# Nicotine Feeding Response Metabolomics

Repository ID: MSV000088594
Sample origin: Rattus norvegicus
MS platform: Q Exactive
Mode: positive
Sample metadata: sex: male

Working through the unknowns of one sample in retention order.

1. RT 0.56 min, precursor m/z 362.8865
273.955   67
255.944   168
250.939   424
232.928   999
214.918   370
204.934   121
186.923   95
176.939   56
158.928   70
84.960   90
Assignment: Likely inorganic or metal-containing ion. Estimated probability 0.80.

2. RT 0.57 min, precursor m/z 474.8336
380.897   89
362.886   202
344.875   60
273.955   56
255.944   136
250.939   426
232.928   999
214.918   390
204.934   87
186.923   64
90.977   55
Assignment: Likely inorganic or metal-containing ion. Estimated probability 0.80.

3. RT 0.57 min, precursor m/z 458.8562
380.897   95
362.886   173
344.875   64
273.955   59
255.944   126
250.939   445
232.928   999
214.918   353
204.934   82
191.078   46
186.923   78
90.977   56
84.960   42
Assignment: Likely inorganic or metal-containing ion. Estimated probability 0.80.

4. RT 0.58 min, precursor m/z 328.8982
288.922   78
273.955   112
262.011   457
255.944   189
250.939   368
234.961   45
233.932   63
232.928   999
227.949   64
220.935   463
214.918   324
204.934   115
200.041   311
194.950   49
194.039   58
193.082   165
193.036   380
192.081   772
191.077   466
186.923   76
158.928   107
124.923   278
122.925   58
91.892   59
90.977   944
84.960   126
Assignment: Likely inorganic or metal-containing ion. Estimated probability 0.80.

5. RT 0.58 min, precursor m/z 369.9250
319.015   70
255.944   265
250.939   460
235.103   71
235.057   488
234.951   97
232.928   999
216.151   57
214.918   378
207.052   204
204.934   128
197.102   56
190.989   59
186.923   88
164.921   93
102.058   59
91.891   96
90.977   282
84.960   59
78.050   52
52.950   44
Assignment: Likely inorganic or metal-containing ion. Estimated probability 0.80.

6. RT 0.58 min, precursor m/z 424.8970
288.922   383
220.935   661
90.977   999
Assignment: Likely inorganic or metal-containing ion. A better scan would help confirm this. Estimated probability 0.78.

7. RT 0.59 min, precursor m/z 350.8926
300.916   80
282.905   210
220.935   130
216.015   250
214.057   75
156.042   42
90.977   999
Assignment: Likely inorganic or metal-containing ion. Estimated probability 0.80.

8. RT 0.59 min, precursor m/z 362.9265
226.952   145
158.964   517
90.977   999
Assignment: Likely salt cluster ion: C5H5O10Na6+. Estimated probability 0.94.

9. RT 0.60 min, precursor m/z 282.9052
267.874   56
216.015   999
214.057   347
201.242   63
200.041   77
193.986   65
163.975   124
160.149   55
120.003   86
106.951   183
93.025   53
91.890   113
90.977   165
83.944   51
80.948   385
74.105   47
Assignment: Likely inorganic or metal-containing ion. A better scan would help confirm this. Estimated probability 0.78.

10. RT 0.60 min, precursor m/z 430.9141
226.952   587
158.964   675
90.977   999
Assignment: Likely salt cluster ion: C6H6O12Na7+. Estimated probability 0.84.

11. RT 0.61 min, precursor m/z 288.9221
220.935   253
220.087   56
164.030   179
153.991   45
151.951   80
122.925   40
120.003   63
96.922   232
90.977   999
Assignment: Likely inorganic or metal-containing ion. Estimated probability 0.80.

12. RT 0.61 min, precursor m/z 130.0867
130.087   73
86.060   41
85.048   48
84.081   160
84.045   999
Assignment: Tentatively Pipecolic acid, O=C(O)C1CCCCN1 (C6H11NO2, [M+H]+). Estimated probability 0.67.
Possible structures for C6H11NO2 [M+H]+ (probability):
  Pipecolic acid, O=C(O)C1CCCCN1 0.67
  something else 0.33
Peak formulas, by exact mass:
  130.087 precursor
  86.060 C4H8NO+
  84.081 C5H10N+
  84.045 C4H6NO+

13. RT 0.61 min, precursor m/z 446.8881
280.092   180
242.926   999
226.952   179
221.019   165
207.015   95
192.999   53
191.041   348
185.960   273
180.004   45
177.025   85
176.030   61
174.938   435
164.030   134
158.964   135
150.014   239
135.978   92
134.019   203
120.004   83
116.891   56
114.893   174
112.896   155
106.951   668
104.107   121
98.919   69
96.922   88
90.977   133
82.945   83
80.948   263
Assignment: Likely inorganic or metal-containing ion. Estimated probability 0.80.

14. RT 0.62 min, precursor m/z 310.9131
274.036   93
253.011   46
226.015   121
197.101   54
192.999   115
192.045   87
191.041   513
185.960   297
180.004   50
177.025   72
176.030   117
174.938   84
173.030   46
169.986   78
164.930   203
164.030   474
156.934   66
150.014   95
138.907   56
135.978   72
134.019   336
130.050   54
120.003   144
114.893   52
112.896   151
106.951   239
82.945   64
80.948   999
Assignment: Likely inorganic or metal-containing ion. A better scan would help confirm this. Estimated probability 0.78.

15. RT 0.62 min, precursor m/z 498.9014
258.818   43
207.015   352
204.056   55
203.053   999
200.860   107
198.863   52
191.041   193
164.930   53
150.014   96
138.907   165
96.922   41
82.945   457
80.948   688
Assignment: Likely inorganic or metal-containing ion. Estimated probability 0.80.
